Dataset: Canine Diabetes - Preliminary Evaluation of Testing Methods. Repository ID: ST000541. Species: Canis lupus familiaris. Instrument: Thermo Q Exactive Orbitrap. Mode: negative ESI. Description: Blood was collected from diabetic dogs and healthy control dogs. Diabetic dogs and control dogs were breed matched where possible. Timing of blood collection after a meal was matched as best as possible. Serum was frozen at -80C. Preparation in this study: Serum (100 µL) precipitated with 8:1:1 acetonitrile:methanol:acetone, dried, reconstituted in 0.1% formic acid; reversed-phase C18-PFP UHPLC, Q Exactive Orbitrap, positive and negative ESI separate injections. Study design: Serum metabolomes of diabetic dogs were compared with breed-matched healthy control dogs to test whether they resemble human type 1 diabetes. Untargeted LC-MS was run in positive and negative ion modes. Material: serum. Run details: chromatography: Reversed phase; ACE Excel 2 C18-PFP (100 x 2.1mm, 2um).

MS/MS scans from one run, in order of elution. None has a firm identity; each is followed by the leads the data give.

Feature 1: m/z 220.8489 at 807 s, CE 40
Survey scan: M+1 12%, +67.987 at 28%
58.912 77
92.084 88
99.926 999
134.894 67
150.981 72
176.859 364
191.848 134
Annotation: Reads as inorganic or metal-containing ion. Confidence 0.80.

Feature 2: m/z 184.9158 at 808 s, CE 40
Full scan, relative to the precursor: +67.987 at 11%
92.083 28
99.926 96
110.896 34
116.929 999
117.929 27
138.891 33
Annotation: Reads as inorganic or metal-containing ion. Confidence 0.80.

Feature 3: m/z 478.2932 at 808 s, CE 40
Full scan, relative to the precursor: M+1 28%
63.001 56
78.959 79 O3P-
79.007 52
88.942 55
281.249 999 C18H33O2-
Annotation: Ion C23H45NO7P-, likely [M-H]- of C23H46NO7P; structure open. Class: Glycerophospholipids. Confidence 0.82.

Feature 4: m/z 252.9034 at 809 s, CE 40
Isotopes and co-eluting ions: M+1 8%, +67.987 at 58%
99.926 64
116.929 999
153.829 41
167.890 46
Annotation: Reads as inorganic or metal-containing ion. Confidence 0.65.

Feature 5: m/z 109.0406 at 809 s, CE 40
58.029 91
61.954 82
67.030 909 C3H3N2- (C2H2O lost)
82.029 129 C4H4NO- (HCN lost)
92.084 999
109.040 158 C5H5N2O- (precursor)
Annotation: Ion C5H5N2O-, likely [M-H]- of C5H6N2O; structure open. Confidence 0.96.
Possible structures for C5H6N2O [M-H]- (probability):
- N-[(Z)-2-cyanoethenyl]acetamide, CC(=O)NC=CC#N: 43%
- N-(1-cyanoethenyl)acetamide, C=C(C#N)NC(C)=O: 8%
- not listed: 49%

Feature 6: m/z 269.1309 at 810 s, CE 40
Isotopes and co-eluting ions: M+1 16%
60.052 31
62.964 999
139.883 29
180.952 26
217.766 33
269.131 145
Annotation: Ion C14H22O3P-, likely [M-H]- of C14H23O3P; structure open. Class: Benzene and substituted derivatives. Confidence 0.80.

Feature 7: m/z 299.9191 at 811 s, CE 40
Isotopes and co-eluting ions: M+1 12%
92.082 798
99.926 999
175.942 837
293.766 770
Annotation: Reads as inorganic or metal-containing ion. Confidence 0.65.

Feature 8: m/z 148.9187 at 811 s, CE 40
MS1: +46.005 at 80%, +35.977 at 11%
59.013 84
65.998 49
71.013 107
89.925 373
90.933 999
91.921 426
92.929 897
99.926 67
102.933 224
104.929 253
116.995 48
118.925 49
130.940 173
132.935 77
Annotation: Reads as inorganic or metal-containing ion. Confidence 0.80.

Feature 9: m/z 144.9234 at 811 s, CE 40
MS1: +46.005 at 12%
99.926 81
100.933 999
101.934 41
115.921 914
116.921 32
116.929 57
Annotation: Reads as inorganic or metal-containing ion. Confidence 0.80.

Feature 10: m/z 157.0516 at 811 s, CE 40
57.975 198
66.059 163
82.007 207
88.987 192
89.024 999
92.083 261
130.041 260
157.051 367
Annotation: Losses from the precursor: HCN to 130.041.

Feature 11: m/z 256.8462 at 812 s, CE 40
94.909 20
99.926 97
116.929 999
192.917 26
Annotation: Reads as inorganic or metal-containing ion. Confidence 0.65.

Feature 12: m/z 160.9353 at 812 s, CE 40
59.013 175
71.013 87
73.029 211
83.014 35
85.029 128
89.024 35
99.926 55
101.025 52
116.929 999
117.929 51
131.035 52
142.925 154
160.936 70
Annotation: Reads as inorganic or metal-containing ion. Confidence 0.80. The spectrum may be mixed.

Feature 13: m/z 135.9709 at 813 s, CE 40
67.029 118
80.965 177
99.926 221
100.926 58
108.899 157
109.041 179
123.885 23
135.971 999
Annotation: Ion C2H2NO4S-, likely [M-H]- of C2H3NO4S; structure open.

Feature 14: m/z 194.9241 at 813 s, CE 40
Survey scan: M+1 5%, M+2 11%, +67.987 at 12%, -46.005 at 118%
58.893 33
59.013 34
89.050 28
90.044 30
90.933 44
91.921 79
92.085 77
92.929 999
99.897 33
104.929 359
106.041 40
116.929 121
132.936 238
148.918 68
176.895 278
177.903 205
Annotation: Reads as inorganic or metal-containing ion. Confidence 0.80.

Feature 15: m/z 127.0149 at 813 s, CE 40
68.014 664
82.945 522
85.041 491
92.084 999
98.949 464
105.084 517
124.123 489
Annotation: Ion C4H3N2O3-, likely [M-H]- of C4H4N2O3; structure open. Much of the strong signal is not assigned to this ion.

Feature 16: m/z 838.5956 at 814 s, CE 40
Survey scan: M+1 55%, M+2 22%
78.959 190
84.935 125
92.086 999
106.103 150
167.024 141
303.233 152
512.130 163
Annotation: Ion formula probably C47H85NO9P-. This scan alone may not settle the call. Much of the strong signal is not assigned to this ion.

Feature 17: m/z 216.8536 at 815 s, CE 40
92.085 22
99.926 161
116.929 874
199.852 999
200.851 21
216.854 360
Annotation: Reads as inorganic or metal-containing ion. Confidence 0.80.

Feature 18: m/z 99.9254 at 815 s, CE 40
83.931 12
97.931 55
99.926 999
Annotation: Reads as inorganic or metal-containing ion. This scan alone may not settle the call. Confidence 0.78.

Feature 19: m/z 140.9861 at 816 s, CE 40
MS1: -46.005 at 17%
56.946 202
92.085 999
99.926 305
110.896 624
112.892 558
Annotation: Reads as inorganic or metal-containing ion. Confidence 0.65.

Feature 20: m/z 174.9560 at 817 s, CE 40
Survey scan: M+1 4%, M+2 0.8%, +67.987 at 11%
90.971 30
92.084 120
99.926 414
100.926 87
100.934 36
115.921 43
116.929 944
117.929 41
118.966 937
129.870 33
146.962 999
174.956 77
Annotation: Reads as inorganic or metal-containing ion. Confidence 0.80.

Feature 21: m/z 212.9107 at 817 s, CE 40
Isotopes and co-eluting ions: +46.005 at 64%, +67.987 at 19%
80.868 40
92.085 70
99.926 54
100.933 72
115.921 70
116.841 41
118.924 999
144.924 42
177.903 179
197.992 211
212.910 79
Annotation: Reads as inorganic or metal-containing ion. Confidence 0.80.

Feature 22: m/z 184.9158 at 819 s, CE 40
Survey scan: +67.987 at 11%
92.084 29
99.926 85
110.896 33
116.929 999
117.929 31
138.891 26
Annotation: Reads as inorganic or metal-containing ion. Confidence 0.80.
